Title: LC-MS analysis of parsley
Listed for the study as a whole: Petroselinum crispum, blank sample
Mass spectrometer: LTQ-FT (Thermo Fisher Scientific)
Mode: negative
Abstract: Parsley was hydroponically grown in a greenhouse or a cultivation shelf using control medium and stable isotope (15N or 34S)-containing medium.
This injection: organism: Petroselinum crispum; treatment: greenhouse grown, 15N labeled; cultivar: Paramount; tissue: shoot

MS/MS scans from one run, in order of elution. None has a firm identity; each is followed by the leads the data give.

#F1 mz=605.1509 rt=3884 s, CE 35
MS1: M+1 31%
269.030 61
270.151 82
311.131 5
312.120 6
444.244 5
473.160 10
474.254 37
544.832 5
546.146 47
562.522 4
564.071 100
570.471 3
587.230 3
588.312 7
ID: Tentative composition C28H29O15-. This scan alone may not settle the call. Much of the strong signal is not assigned to this ion.

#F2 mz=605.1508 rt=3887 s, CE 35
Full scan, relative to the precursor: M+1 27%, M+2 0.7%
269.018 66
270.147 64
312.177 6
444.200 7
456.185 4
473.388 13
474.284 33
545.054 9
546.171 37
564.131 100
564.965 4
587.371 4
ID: Tentative composition C28H29O15-. This scan alone may not settle the call. Much of the strong signal is not assigned to this ion.

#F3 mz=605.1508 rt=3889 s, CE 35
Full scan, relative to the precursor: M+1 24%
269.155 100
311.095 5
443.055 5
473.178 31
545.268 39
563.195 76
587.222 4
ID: Tentative composition C28H29O15-. This scan alone may not settle the call.

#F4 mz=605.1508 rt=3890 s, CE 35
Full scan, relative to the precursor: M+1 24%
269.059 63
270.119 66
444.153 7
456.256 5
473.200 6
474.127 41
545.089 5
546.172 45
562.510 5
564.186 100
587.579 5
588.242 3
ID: Tentative composition C28H29O15-. This scan alone may not settle the call. Much of the strong signal is not assigned to this ion.

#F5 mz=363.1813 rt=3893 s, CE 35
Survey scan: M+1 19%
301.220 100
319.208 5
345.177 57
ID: Tentative composition C20H27O6-. Much of the strong signal is not assigned to this ion.

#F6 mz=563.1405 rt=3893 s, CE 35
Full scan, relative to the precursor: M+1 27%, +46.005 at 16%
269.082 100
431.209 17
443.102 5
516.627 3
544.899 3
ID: Ion formula C26H27O14-; adduct and structure open. This scan alone may not settle the call. Estimated probability 0.97.
Candidates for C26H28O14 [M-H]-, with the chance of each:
  0.12 Apiin, O=c1cc(-c2ccc(O)cc2)oc2cc(OC3OC(CO)C(O)C(O)C3OC3OCC(O)(CO)C3O)cc(O)c12
  0.88 none of these
Annotated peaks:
  269.082 C16H13O4-

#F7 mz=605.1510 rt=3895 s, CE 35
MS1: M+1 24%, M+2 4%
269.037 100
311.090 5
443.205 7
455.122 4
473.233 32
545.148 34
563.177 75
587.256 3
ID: Tentative composition C28H29O15-. This scan alone may not settle the call.

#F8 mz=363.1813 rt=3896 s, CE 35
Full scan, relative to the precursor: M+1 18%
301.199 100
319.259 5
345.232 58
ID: Tentative composition C20H27O6-. Much of the strong signal is not assigned to this ion.

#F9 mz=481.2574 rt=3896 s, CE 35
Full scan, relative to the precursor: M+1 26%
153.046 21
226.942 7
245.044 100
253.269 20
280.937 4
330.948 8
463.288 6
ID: Likely the lipid LPG 16:1 (C22H43O9P, [M-H]-). This scan alone may not settle the call. Estimated probability 0.90.
Annotated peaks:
  245.044 C6H14O8P-

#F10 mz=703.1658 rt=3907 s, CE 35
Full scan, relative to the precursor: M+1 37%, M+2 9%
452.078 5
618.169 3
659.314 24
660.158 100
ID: Formula candidates: C28H35N2O17S- (61% of fragment height). If right, neutral C28H36N2O17S, [M-H]-.

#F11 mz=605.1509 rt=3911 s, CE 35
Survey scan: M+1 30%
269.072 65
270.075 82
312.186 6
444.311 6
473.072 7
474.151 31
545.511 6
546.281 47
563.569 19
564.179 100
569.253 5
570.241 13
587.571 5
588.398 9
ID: Tentative composition C28H29O15-. Much of the strong signal is not assigned to this ion.

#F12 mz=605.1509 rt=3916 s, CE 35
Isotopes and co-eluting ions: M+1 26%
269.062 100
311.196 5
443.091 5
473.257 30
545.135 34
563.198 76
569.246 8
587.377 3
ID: Tentative composition C28H29O15-.

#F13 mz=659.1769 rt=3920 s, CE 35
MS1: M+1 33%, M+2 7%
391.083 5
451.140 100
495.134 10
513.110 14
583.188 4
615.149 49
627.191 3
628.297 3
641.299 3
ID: Formula candidates: C27H35N2O15S- (75% of fragment height).

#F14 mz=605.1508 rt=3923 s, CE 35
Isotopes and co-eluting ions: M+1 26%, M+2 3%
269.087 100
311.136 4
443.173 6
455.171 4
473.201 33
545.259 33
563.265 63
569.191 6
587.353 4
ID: Tentative composition C28H29O15-. This scan alone may not settle the call. Much of the strong signal is not assigned to this ion.

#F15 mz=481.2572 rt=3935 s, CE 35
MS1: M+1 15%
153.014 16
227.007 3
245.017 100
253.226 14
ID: Ion formula C22H42O9P-; adduct and structure open. This scan alone may not settle the call.

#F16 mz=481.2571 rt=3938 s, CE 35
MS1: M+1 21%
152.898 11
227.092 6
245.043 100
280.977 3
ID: Tentatively the lipid LPG 16:1 (C22H43O9P, [M-H]-). Estimated probability 0.69.
Annotated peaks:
  245.043 C6H14O8P-
  227.092 C11H15O5-

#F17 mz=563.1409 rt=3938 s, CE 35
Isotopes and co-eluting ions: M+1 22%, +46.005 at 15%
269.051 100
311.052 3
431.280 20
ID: Ion formula C26H27O14-; adduct and structure open. This scan alone may not settle the call. Estimated probability 0.97.
Candidates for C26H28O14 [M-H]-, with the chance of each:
  0.12 Apiin, O=c1cc(-c2ccc(O)cc2)oc2cc(OC3OC(CO)C(O)C(O)C3OC3OCC(O)(CO)C3O)cc(O)c12
  0.03 O=c1cc(-c2ccc(O)cc2)oc2cc(OC3OC(CO)C(OC4OCC(O)(CO)C4O)C(O)C3O)cc(O)c12
  0.85 none of these
Annotated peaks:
  269.051 C8H13O10-

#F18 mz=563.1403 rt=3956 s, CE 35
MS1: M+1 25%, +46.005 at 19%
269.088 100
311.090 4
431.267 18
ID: C26H27O14-; most likely C26H28O14 as [M-H]-. No structure assigned. This scan alone may not settle the call. Estimated probability 0.87.
Candidates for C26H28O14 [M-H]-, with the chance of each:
  0.16 Apiin, O=c1cc(-c2ccc(O)cc2)oc2cc(OC3OC(CO)C(O)C(O)C3OC3OCC(O)(CO)C3O)cc(O)c12
  0.84 none of these
Annotated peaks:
  269.088 C9H17O9-

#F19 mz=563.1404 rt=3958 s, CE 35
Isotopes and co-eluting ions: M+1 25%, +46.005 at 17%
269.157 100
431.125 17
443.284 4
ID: Ion formula C26H27O14-; adduct and structure open. This scan alone may not settle the call. Much of the strong signal is not assigned to this ion.

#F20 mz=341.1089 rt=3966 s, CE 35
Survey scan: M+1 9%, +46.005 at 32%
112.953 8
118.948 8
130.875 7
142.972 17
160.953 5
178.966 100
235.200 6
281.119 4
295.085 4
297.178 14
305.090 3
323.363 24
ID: Formula candidates: C15H22N2O3PS- (39% of fragment height).

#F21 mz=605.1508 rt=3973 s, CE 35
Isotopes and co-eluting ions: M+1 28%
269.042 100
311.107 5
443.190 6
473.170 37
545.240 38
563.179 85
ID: Tentative composition C28H29O15-. This scan alone may not settle the call. Much of the strong signal is not assigned to this ion.

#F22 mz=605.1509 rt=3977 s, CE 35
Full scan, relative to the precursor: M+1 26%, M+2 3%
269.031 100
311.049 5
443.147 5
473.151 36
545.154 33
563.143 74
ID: Tentative composition C28H29O15-. This scan alone may not settle the call. Estimated probability 0.82.
Candidates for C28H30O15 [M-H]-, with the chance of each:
  0.06 CC(=O)OCC1OC(Oc2cc3c(c(O)c2C)C(=O)c2ccc(O)cc2C3=O)C(OC2OCC(O)C(O)C2O)C(O)C1O
  0.04 CC(=O)OC1C(Oc2cc(O)c3c(=O)cc(-c4ccc(O)cc4)oc3c2)OC(COC2OCC(O)(CO)C2O)C(O)C1O
  0.03 6''-Acetylapiin, CC(=O)OCC1OC(Oc2cc(O)c3c(=O)cc(-c4ccc(O)cc4)oc3c2)C(OC2OCC(O)(CO)C2O)C(O)C1O
  0.87 none of these
Annotated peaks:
  563.143 C26H27O14- (loss of C2H2O)
  269.031 C11H9O8-

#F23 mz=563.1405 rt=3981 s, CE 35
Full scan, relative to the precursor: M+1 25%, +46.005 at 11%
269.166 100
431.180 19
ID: Tentative composition C26H27O14-. This scan alone may not settle the call. Much of the strong signal is not assigned to this ion.

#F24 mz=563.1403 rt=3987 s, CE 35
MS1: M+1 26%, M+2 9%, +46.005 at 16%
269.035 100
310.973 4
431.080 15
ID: Ion formula C26H27O14-; adduct and structure open. This scan alone may not settle the call. Much of the strong signal is not assigned to this ion.

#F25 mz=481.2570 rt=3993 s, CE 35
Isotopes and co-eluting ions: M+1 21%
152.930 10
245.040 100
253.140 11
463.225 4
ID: Tentative composition C22H42O9P-.

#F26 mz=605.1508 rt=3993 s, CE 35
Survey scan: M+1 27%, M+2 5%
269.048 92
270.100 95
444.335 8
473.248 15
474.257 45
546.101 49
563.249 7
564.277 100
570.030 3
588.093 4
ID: Tentative composition C28H29O15-. This scan alone may not settle the call. Much of the strong signal is not assigned to this ion.

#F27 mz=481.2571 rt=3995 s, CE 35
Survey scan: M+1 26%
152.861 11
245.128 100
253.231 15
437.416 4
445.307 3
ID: Tentative composition C22H42O9P-. This scan alone may not settle the call. Much of the strong signal is not assigned to this ion.

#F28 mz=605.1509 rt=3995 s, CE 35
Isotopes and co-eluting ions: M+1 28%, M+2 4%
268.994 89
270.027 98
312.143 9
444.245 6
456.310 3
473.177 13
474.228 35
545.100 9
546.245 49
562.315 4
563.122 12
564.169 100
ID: Tentative composition C28H29O15-. This scan alone may not settle the call. Much of the strong signal is not assigned to this ion.

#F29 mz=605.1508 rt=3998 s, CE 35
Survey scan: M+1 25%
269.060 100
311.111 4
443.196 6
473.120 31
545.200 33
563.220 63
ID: Tentative composition C28H29O15-. This scan alone may not settle the call.
